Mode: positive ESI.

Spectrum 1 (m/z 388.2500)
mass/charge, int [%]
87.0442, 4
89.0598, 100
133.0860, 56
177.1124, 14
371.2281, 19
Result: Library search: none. Tentative formulas, best first: C20H38NO4S+ 0.26. Low-mass fragments fit 133.0860 C6H13O3+, 89.0598 C4H9O2+. Possible markers: 133.0860 (polyethylene glycol unit), 89.0598 (polyethylene glycol unit). Observed at 1.8 min.

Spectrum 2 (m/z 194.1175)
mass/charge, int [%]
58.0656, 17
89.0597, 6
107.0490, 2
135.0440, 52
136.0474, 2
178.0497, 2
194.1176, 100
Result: C11H16NO2+; most likely C11H16NO2 as [M]+. No structure assigned. Observed at 1.5 min.
Peaks: m/z 58.0656 C3H8N+; m/z 107.0490 C7H7O+ (loss of C4H9NO); m/z 135.0440 C8H7O2+ (loss of C3H9N); m/z 194.1176 C11H16NO2+ (precursor)
Ranked candidates for C11H16NO2 [M]+: (4-carboxyphenyl)methyl-trimethylazanium, C[N+](C)(C)Cc1ccc(C(=O)O)cc1 57%; (3-carboxyphenyl)methyl-trimethylazanium, C[N+](C)(C)Cc1cccc(C(=O)O)c1 6%; other 37%

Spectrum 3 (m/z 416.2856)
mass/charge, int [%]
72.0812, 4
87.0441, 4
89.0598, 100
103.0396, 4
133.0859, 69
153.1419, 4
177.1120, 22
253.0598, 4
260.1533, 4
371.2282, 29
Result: C18H42NO9+; most likely C18H38O9 as [M+NH4]+. No structure assigned. Class: Organooxygen compounds. Observed at 1.8 min.
Peaks: m/z 87.0441 C4H7O2+; m/z 89.0598 C4H9O2+; m/z 133.0859 C6H13O3+; m/z 177.1120 C8H17O4+; m/z 371.2282 C16H35O9+ (loss of C2H7N)
Ranked candidates for C18H38O9 [M+NH4]+: 3,6,9,12,15,18,21,24-octaoxahexacosan-1-ol, CCOCCOCCOCCOCCOCCOCCOCCOCCO 41%; other 59%

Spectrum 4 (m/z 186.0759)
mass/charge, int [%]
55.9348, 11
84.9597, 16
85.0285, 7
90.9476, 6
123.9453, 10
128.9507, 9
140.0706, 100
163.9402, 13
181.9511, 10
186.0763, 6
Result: Ion formula C8H12NO4+; adduct and structure open. A better scan would help confirm this. Observed at 1.5 min.
Peaks: m/z 85.0285 C4H5O2+; m/z 140.0706 C7H10NO2+ (loss of CH2O2); m/z 186.0763 C8H12NO4+ (precursor)
Ranked candidates for C8H13NO5 [M+H-H2O]+: CC(=O)NC1C2OCC(O2)C(O)C1O 15%; other 85%

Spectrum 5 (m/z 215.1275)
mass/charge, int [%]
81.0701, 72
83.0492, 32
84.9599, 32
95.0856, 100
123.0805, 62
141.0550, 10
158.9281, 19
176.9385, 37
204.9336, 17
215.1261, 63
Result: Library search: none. Tentative formulas, best first: C11H19O4+ 0.82. Under C11H19O4+: peaks explained: 141.0550 C7H9O3+, 123.0805 C8H11O+, 95.0856 C7H11+, 83.0492 C5H7O+, 81.0701 C6H9+. Observed at 1.6 min.

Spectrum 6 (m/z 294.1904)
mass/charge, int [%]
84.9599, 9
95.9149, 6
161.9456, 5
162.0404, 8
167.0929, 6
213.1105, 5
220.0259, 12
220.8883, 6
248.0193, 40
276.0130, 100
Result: Ion formula C13H28NO6+; adduct and structure open. A better scan would help confirm this. Some main peaks are unassigned, so the spectrum may be mixed. Observed at 1.6 min.

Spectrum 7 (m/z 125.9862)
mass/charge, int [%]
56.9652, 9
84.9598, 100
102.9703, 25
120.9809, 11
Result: Reads as calcium adduct ion (CaC3H4NO2+). Observed at 1.7 min.

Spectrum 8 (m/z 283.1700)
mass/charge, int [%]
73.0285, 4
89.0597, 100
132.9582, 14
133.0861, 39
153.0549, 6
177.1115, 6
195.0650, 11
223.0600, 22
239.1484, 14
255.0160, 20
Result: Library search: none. No confident formula. Low-mass fragments fit 133.0861 C6H13O3+, 89.0597 C4H9O2+. Possible markers: 133.0861 (polyethylene glycol unit), 89.0597 (polyethylene glycol unit). Observed at 1.4 min.

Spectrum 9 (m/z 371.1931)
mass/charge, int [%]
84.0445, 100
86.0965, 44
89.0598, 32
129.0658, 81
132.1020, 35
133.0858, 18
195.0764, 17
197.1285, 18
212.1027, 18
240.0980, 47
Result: C16H27N4O6+; most likely C16H26N4O6 as [M+H]+. No structure assigned. Observed at 1.7 min.
Peaks: m/z 84.0445 C4H6NO+; m/z 86.0965 C5H12N+; m/z 89.0598 C4H9O2+; m/z 129.0658 C5H9N2O2+; m/z 132.1020 C6H14NO2+; m/z 133.0858 C6H13O3+; m/z 195.0764 C9H11N2O3+; m/z 197.1285 C10H17N2O2+; m/z 212.1027 C9H14N3O3+; m/z 240.0980 C10H14N3O4+
Ranked candidates for C16H26N4O6 [M+H]+: CC(C)CC(NC(=O)C(CCC(N)=O)NC(=O)C1CCC(=O)N1)C(=O)O (in silico) 9%; CCC(C)C(NC(=O)C(CCC(N)=O)NC(=O)C1CCC(=O)N1)C(=O)O (in silico) 3%; other 88%

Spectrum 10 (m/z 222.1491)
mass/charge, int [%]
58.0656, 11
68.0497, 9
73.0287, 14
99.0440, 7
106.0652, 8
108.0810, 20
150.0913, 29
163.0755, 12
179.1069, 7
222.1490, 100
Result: Ion formula probably C13H20NO2+. Observed at 1.7 min.
Peaks: m/z 58.0656 C3H8N+; m/z 68.0497 C4H6N+; m/z 73.0287 C3H5O2+; m/z 99.0440 C5H7O2+; m/z 106.0652 C7H8N+; m/z 108.0810 C7H10N+; m/z 150.0913 C9H12NO+ (loss of C4H8O); m/z 163.0755 C10H11O2+ (loss of C3H9N); m/z 179.1069 C11H15O2+ (loss of C2H5N); m/z 222.1490 C13H20NO2+ (precursor)

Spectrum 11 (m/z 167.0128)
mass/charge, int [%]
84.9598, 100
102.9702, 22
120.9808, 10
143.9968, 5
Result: Reads as inorganic or metal-containing ion. Observed at 1.4 min.

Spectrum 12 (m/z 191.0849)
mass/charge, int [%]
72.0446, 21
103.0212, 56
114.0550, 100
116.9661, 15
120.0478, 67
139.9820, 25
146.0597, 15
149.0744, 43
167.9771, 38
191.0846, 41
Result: C7H15N2O2S+; most likely C7H14N2O2S as [M+H]+. No structure assigned. Class: Carboxylic acids and derivatives. Observed at 1.8 min.
Peaks: m/z 72.0446 C3H6NO+; m/z 103.0212 C4H7OS+ (loss of C3H8N2O); m/z 114.0550 C5H8NO2+ (loss of C2H7NS); m/z 120.0478 C4H10NOS+ (loss of C3H5NO); m/z 149.0744 C5H13N2OS+ (loss of C2H2O); m/z 191.0846 C7H15N2O2S+ (precursor)
Ranked candidates for C7H14N2O2S [M+H]+: S-[2-(3-aminopropanoylamino)ethyl] ethanethioate, CC(=O)SCCNC(=O)CCN 38%; CC(=O)NCCC(=O)SCCN (in silico) 4%; other 58%

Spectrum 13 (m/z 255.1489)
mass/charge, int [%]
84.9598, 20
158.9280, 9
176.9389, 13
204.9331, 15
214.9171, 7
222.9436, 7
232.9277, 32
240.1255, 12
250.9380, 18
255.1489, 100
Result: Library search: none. No confident formula. Observed at 1.6 min.

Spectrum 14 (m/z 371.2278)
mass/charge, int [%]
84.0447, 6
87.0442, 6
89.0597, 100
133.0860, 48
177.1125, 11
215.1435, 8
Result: Likely Octaethylene glycol, OCCOCCOCCOCCOCCOCCOCCOCCO (C16H34O9, [M+H]+). Class: Organooxygen compounds. Observed at 1.8 min.
Peaks: m/z 87.0442 C4H7O2+; m/z 89.0597 C4H9O2+ (*CCOCCO); m/z 133.0860 C6H13O3+ (*CCOCCOCCO); m/z 177.1125 C8H17O4+ (*CCOCCOCCOCCO)
Ranked candidates for C16H34O9 [M+H]+: Octaethylene glycol, OCCOCCOCCOCCOCCOCCOCCOCCO 72%; other 28%

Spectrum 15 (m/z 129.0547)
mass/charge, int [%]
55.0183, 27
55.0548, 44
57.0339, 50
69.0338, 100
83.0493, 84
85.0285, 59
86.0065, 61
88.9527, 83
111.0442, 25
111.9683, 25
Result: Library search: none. No confident formula. Mass differences fit H2O to 111.0442, CH2O2 to 83.0493, C2H4O2 to 69.0338, C2H2O3 to 55.0548. Low-mass fragments fit 111.0442 C6H7O2+, 85.0285 C4H5O2+, 83.0493 C5H7O+, 69.0338 C4H5O+, 57.0339 C3H5O+, 55.0548 C4H7+, 55.0183 C3H3O+. Observed at 1.7 min.

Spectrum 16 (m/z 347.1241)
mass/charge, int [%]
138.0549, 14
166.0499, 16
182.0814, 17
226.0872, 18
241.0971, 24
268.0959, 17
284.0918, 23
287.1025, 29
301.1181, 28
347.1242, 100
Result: C17H19N2O6+; most likely C17H18N2O6 as [M+H]+. No structure assigned. Observed at 1.8 min.
Peaks: m/z 138.0549 C7H8NO2+; m/z 166.0499 C8H8NO3+; m/z 182.0814 C9H12NO3+; m/z 226.0872 C14H12NO2+; m/z 241.0971 C14H13N2O2+; m/z 268.0959 C16H14NO3+ (loss of CH5NO3); m/z 284.0918 C16H14NO4+ (loss of CH5NO2); m/z 287.1025 C15H15N2O4+ (loss of C2H4O2); m/z 301.1181 C16H17N2O4+ (loss of CH2O2); m/z 347.1242 C17H19N2O6+ (precursor)

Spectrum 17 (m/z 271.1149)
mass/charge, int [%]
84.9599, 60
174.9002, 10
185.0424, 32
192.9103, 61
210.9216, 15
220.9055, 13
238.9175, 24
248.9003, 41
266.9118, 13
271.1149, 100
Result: Reads as inorganic or metal-containing ion. Observed at 1.6 min.

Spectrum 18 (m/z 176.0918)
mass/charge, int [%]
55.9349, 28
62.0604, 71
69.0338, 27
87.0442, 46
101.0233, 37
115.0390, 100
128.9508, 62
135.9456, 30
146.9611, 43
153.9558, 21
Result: C7H14NO4+; most likely C7H13NO4 as [M+H]+. No structure assigned. Observed at 1.7 min.
Peaks: m/z 62.0604 C2H8NO+; m/z 69.0338 C4H5O+; m/z 87.0442 C4H7O2+ (loss of C3H7NO2); m/z 101.0233 C4H5O3+ (loss of C3H9NO); m/z 115.0390 C5H7O3+ (loss of C2H7NO)
Ranked candidates for C7H13NO4 [M+H]+: 5-(2-aminoethoxy)-5-oxopentanoic acid, NCCOC(=O)CCCC(=O)O 15%; 4-O-(2-aminoethyl) 1-O-methyl butanedioate, COC(=O)CCC(=O)OCCN 5%; other 80%

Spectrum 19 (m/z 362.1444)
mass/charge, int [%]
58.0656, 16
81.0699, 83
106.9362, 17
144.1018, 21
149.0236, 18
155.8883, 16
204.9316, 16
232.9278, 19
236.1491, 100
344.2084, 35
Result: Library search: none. No confident formula. Low-mass fragments fit 144.1018 C7H14NO2+, 81.0699 C6H9+, 58.0656 C3H8N+. Observed at 1.5 min.

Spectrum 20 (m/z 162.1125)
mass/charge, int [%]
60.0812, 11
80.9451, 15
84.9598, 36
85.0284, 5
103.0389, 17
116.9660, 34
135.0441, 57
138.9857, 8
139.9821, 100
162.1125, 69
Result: Ion formula C7H16NO3+; adduct and structure open. Some main peaks are unassigned, so the spectrum may be mixed. Observed at 1.6 min.

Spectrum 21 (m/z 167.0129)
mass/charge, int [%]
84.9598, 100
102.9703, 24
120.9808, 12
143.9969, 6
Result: Reads as inorganic or metal-containing ion. Observed at 1.8 min.

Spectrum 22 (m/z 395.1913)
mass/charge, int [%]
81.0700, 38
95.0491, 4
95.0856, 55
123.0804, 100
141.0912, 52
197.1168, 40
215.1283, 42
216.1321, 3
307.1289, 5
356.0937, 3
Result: C17H31O10+; most likely C17H30O10 as [M+H]+. No structure assigned. Observed at 1.7 min.
Peaks: m/z 81.0700 C6H9+; m/z 95.0856 C7H11+; m/z 123.0804 C8H11O+; m/z 141.0912 C8H13O2+; m/z 197.1168 C11H17O3+; m/z 215.1283 C11H19O4+

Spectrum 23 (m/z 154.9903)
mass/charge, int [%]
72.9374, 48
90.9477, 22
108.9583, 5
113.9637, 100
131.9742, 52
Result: Reads as inorganic or metal-containing ion. Observed at 1.7 min.

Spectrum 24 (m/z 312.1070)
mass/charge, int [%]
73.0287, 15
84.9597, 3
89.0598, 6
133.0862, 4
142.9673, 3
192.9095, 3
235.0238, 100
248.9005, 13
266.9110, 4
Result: Ion formula probably C14H18NO7+. Observed at 1.6 min.
Peaks: m/z 73.0287 C3H5O2+; m/z 89.0598 C4H9O2+; m/z 235.0238 C11H7O6+ (loss of C3H11NO)

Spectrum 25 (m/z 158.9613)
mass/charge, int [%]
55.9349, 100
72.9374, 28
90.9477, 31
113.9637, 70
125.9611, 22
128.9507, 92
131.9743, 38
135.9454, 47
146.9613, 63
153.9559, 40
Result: Reads as inorganic or metal-containing ion. Observed at 1.7 min.

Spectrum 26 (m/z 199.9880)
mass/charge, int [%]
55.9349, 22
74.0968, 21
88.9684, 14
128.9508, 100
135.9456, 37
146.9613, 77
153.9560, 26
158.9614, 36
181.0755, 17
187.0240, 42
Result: Reads as inorganic or metal-containing ion. Observed at 1.8 min.

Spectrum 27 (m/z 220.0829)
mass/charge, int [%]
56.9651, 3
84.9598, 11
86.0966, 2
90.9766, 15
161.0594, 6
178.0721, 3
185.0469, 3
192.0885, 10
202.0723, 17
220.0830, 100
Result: [M+H]+ of C9H9N5O2; a weak lead is 2-amino-6-propanoyl-3H-pteridin-4-one, CCC(=O)c1cnc2nc(N)[nH]c(=O)c2n1 or something close to it. Observed at 1.5 min.
Peaks: m/z 161.0594 C8H7N3O+•; m/z 178.0721 C7H8N5O+ (loss of C2H2O); m/z 192.0885 C8H10N5O+ (loss of CO); m/z 202.0723 C9H8N5O+ (loss of H2O); m/z 220.0830 C9H10N5O2+ (precursor)
Ranked candidates for C9H9N5O2 [M+H]+: 2-amino-6-propanoyl-3H-pteridin-4-one, CCC(=O)c1cnc2nc(N)[nH]c(=O)c2n1 11%; other 89%

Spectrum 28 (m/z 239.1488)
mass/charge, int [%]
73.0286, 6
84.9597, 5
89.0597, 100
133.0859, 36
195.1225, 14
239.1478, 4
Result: Likely pentaethylene glycol, OCCOCCOCCOCCOCCO (C10H22O6, [M+H]+). Observed at 1.5 min.
Peaks: m/z 73.0286 C3H5O2+; m/z 89.0597 C4H9O2+ (*CCOCCO); m/z 133.0859 C6H13O3+ (*CCOCCOCCO); m/z 195.1225 C8H19O5+ (loss of C2H4O); m/z 239.1478 C10H23O6+ (precursor)
Ranked candidates for C10H22O6 [M+H]+: pentaethylene glycol, OCCOCCOCCOCCOCCO 86%; other 14%

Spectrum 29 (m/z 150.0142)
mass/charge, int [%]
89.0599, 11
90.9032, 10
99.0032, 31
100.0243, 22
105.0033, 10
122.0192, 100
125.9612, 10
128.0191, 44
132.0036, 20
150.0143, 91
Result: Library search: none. No confident formula. Mass differences fit H2O to 132.0036, CO to 122.0192. Observed at 1.6 min.

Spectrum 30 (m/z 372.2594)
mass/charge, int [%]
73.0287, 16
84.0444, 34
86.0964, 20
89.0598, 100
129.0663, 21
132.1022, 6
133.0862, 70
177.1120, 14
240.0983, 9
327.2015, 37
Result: Ion formula probably C16H38NO8+. Class: Organooxygen compounds. Observed at 1.7 min.
Peaks: m/z 73.0287 C3H5O2+; m/z 89.0598 C4H9O2+; m/z 133.0862 C6H13O3+; m/z 177.1120 C8H17O4+; m/z 327.2015 C14H31O8+ (loss of C2H7N)

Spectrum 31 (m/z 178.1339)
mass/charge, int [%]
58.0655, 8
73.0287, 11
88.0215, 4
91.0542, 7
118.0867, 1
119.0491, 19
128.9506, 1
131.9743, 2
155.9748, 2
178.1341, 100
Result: Ion formula probably C10H16N3+. This spectrum alone may not be enough to confirm it. Observed at 1.5 min.

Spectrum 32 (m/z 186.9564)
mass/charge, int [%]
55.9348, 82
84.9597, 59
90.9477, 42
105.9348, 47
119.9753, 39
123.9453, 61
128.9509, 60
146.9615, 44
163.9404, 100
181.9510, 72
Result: Reads as inorganic or metal-containing ion. Observed at 1.7 min.

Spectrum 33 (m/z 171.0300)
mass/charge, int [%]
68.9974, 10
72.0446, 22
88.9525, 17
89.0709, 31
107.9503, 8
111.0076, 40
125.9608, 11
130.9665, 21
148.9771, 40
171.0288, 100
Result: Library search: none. No confident formula. Low-mass fragments fit 111.0076 C5H3O3+. Observed at 1.5 min.

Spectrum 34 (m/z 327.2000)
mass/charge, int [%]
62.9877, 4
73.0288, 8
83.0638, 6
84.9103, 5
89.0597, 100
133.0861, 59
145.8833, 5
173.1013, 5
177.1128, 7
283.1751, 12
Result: Likely heptaethylene glycol, OCCOCCOCCOCCOCCOCCOCCO (C14H30O8, [M+H]+). Observed at 1.6 min.
Peaks: m/z 73.0288 C3H5O2+; m/z 89.0597 C4H9O2+ (*CCOCCO); m/z 133.0861 C6H13O3+ (*CCOCCOCCO); m/z 177.1128 C8H17O4+ (*CCOCCOCCOCCO); m/z 283.1751 C12H27O7+ (loss of C2H4O)
Ranked candidates for C14H30O8 [M+H]+: heptaethylene glycol, OCCOCCOCCOCCOCCOCCOCCO 73%; other 27%

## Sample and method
Source given for the study: environmental samples
Mass spectrometer: Q Exactive
Study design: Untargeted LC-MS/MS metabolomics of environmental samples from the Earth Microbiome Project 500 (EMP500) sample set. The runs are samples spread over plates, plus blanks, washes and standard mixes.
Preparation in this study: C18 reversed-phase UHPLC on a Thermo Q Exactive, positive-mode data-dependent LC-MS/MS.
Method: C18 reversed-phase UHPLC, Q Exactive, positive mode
Project: EMP 500 Metabolomics
